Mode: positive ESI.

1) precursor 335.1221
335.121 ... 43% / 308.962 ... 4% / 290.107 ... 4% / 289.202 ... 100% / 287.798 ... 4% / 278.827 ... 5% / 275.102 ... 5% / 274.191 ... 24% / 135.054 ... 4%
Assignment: Likely metal adduct ion. Confidence 0.67. RT 2.3 min.

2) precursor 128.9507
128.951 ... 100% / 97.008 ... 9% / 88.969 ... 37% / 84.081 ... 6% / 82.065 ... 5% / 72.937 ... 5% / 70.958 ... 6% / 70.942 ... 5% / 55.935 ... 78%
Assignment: Likely inorganic or metal-containing ion. Confidence 0.80. RT 1.8 min.

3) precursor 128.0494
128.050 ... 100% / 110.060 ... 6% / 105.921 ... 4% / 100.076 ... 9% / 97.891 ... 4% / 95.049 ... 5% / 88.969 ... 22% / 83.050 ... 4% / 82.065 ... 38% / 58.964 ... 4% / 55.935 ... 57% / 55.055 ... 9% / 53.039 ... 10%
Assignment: Best ion formula, uncertain: C9H6N+. Another ion of the same compound would help confirm this. RT 2.3 min.

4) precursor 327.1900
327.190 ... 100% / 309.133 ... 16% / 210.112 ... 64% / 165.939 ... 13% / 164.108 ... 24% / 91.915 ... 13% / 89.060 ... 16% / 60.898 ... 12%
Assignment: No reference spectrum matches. Candidate ion formulas, none certain: C16H27N2O5+ 0.10. Fragments with one fitting formula: 89.060 C4H9O2+. Commonly read as 89.060 (polyethylene glycol unit), though other structures fit. RT 2.3 min.

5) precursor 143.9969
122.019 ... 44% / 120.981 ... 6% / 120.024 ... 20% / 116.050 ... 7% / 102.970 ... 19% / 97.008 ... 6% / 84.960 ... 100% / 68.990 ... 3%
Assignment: Likely inorganic or metal-containing ion. This scan alone may not settle the call. Confidence 0.72. RT 1.9 min.

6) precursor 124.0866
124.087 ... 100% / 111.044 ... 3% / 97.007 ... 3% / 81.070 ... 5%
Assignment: Likely formula C6H9N3 ([M+H]+, ion C6H10N3+). RT 2.4 min.

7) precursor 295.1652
295.165 ... 100% = precursor / 195.113 ... 21% = C10H15N2O2+ / 157.978 ... 6% / 136.076 ... 47% = C8H10NO+ / 85.913 ... 4% / 55.055 ... 5% = C4H7+
Assignment: Best ion formula, uncertain: C15H23N2O4+. Likely class: Carboxylic acids and derivatives. Confidence 0.64. RT 1.9 min.
Candidates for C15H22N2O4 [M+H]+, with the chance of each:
- H-Tyr-Ile-OH, CCC(C)C(NC(=O)C(N)Cc1ccc(O)cc1)C(=O)O: 23%
- something else: 77%

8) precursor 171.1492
171.149 ... 100% = precursor / 148.977 ... 49% / 139.075 ... 7% / 130.967 ... 22% / 128.975 ... 6% / 125.961 ... 6% / 89.940 ... 6% / 89.071 ... 91% = C3H9N2O+ / 83.086 ... 10% = C6H11+ / 72.081 ... 46% = C4H10N+ / 72.044 ... 42% = C3H6NO+ / 64.905 ... 5%
Assignment: Tentatively 3-Cyclohexyl-1,1-dimethylurea, CN(C)C(=O)NC1CCCCC1 or a related isomer (C9H18N2O, [M+H]+). Confidence 0.62. RT 2.1 min.
Candidates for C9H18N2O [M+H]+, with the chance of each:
- 3-Cyclohexyl-1,1-dimethylurea, CN(C)C(=O)NC1CCCCC1: 45%
- something else: 55%

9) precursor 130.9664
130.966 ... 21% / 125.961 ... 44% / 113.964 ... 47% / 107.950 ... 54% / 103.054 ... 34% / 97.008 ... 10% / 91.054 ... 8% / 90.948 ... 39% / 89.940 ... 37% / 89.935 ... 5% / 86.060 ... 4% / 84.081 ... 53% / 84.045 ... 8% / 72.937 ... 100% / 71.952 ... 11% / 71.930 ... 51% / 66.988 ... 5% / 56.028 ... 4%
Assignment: Likely inorganic or metal-containing ion. Confidence 0.80. RT 2.3 min.

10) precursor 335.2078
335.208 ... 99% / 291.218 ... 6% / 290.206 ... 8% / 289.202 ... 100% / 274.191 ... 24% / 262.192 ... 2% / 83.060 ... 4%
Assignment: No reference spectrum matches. Candidate ion formulas, none certain: C17H27N4O3+ 0.84. If right, neutral C17H26N4O3, [M+H]+. Under C17H27N4O3+: fragments: 291.218 C16H27N4O+, 289.202 C16H25N4O+, 274.191 C16H24N3O+. Mass differences fit CH2O2 to 289.202. RT 2.3 min.

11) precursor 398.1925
398.192 ... 100% = precursor / 352.229 ... 4% / 352.187 ... 80% = C17H26N3O5+ / 337.179 ... 3% / 334.176 ... 15% = C17H24N3O4+ / 316.166 ... 20% = C17H22N3O3+ / 201.815 ... 2% / 110.072 ... 10% = C5H8N3+ / 97.920 ... 2% / 89.053 ... 2%
Assignment: Best ion formula, uncertain: C18H28N3O7+. Confidence 0.64. RT 2.2 min.

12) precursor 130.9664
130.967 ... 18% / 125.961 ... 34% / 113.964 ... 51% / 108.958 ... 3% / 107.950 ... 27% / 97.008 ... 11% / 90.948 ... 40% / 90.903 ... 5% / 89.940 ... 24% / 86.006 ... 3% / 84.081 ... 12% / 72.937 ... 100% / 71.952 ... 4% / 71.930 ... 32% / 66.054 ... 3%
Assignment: Likely inorganic or metal-containing ion. Confidence 0.80. RT 1.8 min.

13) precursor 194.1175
194.118 ... 100% = precursor / 163.855 ... 2% / 153.867 ... 1% / 135.044 ... 64% = C8H7O2+ / 107.049 ... 6% = C7H7O+ / 98.078 ... 1% / 58.066 ... 18% = C3H8N+
Assignment: Tentatively (4-carboxyphenyl)methyl-trimethylazanium, C[N+](C)(C)Cc1ccc(C(=O)O)cc1 (C11H16NO2, [M]+). Confidence 0.58. RT 2.1 min.
Candidates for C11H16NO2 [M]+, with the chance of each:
- (4-carboxyphenyl)methyl-trimethylazanium, C[N+](C)(C)Cc1ccc(C(=O)O)cc1: 58%
- (3-carboxyphenyl)methyl-trimethylazanium, C[N+](C)(C)Cc1cccc(C(=O)O)c1: 6%
- something else: 36%

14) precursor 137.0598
137.060 ... 100% = precursor / 119.049 ... 52% = C8H7O+ / 114.971 ... 23% / 110.096 ... 10% / 109.064 ... 7% = C7H9O+ / 96.044 ... 23% / 91.054 ... 91% = C7H7+ / 81.070 ... 7% = C6H9+ / 61.987 ... 5%
Assignment: Tentatively Phenylacetic acid, O=C(O)Cc1ccccc1 (C8H8O2, [M+H]+). Confidence 0.61. RT 2.1 min.
Candidates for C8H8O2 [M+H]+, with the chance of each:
- Phenylacetic acid, O=C(O)Cc1ccccc1: 61%
- 2'-Hydroxyacetophenone, CC(=O)c1ccccc1O: 3%
- something else: 36%

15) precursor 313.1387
278.102 ... 100% = C14H16NO5+ / 260.092 ... 29% = C14H14NO4+ / 253.118 ... 25% = C12H17N2O4+ / 250.107 ... 32% = C13H16NO4+ / 236.092 ... 92% = C12H14NO4+ / 235.110 ... 19% / 210.113 ... 15% = C11H16NO3+ / 208.097 ... 35% = C11H14NO3+ / 171.939 ... 7% / 164.107 ... 9% = C10H14NO+ / 52.057 ... 5%
Assignment: Best ion formula, uncertain: C14H21N2O6+. Confidence 0.76. RT 2.4 min.

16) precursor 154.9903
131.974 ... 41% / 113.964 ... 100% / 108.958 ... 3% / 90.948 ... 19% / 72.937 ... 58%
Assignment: Likely inorganic or metal-containing ion. Confidence 0.80. RT 1.8 min.

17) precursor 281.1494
281.150 ... 100% = precursor / 266.830 ... 5% / 197.119 ... 5% / 147.092 ... 27% = C9H11N2+ / 109.868 ... 5% / 96.044 ... 6% = C5H6NO+ / 74.084 ... 5%
Assignment: Best ion formula, uncertain: C14H21N2O4+. This scan alone may not settle the call. Confidence 0.74. RT 2.2 min.

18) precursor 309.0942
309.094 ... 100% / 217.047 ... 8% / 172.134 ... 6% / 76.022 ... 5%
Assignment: Best ion formula, uncertain: C13H18NaO7+. RT 2.1 min.

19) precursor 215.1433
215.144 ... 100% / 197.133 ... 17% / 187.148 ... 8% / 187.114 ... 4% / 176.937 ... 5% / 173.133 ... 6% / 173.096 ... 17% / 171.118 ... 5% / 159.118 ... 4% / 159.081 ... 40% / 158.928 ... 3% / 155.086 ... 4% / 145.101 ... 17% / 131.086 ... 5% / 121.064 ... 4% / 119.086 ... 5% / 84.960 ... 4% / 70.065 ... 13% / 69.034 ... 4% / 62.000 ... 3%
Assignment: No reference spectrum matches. Formula: undetermined. Mass differences fit H2O to 197.133, CO to 187.148, C3H6 to 173.096, C4H8 to 159.081. Fragments with one fitting formula: 173.133 C13H17+, 159.118 C12H15+, 155.086 C12H11+, 145.101 C11H13+, 131.086 C10H11+, 119.086 C9H11+, 69.034 C4H5O+. RT 2.4 min.

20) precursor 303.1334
303.132 ... 68% = precursor / 285.123 ... 100% = C16H17N2O3+ / 243.015 ... 5% / 207.092 ... 9% = C14H11N2+ / 195.092 ... 79% = C13H11N2+
Assignment: Tentatively Aspergillspin B, OCC(O)C(O)CC(O)c1nccc2c1[nH]c1ccccc12 (C16H18N2O4, [M+H]+). Confidence 0.54. RT 2.2 min.
Candidates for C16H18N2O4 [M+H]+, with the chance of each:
- Aspergillspin B, OCC(O)C(O)CC(O)c1nccc2c1[nH]c1ccccc12: 54%
- something else: 46%

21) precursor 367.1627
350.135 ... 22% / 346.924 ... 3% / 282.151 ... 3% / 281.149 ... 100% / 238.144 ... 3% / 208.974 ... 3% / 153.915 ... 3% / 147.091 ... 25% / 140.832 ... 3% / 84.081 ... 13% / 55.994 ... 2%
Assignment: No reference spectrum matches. Candidate ion formulas, none certain: C19H24N2NaO4+ 0.81; C14H28N2O7P+ 0.11. If right, neutral C19H24N2O4, [M+Na]+. Under C19H24N2NaO4+: fragments: 350.135 C19H21NNaO4+, 281.149 C14H21N2O4+, 147.091 C9H11N2+, 84.081 C5H10N+. RT 2.2 min.

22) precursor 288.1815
288.180 ... 100% = precursor / 284.268 ... 6% / 252.159 ... 11% = C14H22NO3+ / 234.149 ... 14% = C14H20NO2+ / 229.098 ... 7% / 206.154 ... 11% = C13H20NO+ / 170.117 ... 7% = C9H16NO2+ / 156.080 ... 7% = C11H10N+ / 140.071 ... 30% = C7H10NO2+ / 112.076 ... 50% = C6H10NO+ / 109.101 ... 11% = C8H13+ / 101.060 ... 15% = C5H9O2+ / 84.081 ... 8% = C5H10N+ / 66.936 ... 6% / 55.055 ... 8% = C4H7+ / 52.051 ... 6% / 50.965 ... 4%
Assignment: Likely formula C14H25NO5 ([M+H]+, ion C14H26NO5+). This scan alone may not settle the call. Confidence 0.73. RT 2.1 min.

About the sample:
Sample origin: Mus musculus
Instrument: Q Exactive
Study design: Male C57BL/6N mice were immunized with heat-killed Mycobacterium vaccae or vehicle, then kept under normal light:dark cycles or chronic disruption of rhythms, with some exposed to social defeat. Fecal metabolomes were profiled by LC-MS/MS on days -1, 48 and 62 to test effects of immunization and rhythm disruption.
Social defeat: SD
Treatment: vehicle (borate-buffered saline)
Setting: chronic disruption of rhythms
Time: day 62
Material: feces
Strain: C57BL/6N
Method: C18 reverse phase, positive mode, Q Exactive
Latitude and longitude as deposited: 40.10 N, 107.25 W
Title: ONR Primary - Stool
